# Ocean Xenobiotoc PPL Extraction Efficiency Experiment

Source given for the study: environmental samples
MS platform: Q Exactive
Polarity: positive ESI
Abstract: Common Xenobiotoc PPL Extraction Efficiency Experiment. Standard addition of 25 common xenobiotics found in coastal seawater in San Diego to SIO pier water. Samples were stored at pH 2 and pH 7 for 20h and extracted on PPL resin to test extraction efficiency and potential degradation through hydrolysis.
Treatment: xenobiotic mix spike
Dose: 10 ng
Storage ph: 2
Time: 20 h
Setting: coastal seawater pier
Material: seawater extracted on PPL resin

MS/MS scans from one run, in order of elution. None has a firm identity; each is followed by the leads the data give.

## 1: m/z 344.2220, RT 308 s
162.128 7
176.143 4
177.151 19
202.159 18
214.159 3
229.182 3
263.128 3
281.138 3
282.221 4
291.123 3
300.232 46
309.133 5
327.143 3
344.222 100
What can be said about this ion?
Composition C21H30NO3+; not identified further.

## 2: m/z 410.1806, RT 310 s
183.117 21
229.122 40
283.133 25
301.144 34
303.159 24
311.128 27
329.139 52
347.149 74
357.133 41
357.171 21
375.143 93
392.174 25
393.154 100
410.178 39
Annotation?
Likely formula C20H24O8 ([M+NH4]+, ion C20H28NO8+).
Peak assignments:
- 410.178 = precursor
- 347.149 = C19H23O6+ (loss of CH5NO2)
- 329.139 = C19H21O5+ (loss of CH7NO3)
- 311.128 = C19H19O4+ (loss of CH9NO4)
- 303.159 = C18H23O4+
- 301.144 = C18H21O4+
- 283.133 = C18H19O3+
- 229.122 = C15H17O2+
- 183.117 = C14H15+

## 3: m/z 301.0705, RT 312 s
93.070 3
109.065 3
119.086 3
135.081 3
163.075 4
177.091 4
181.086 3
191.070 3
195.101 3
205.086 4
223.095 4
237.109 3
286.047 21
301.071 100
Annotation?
Composition C16H13O6+; not identified further.
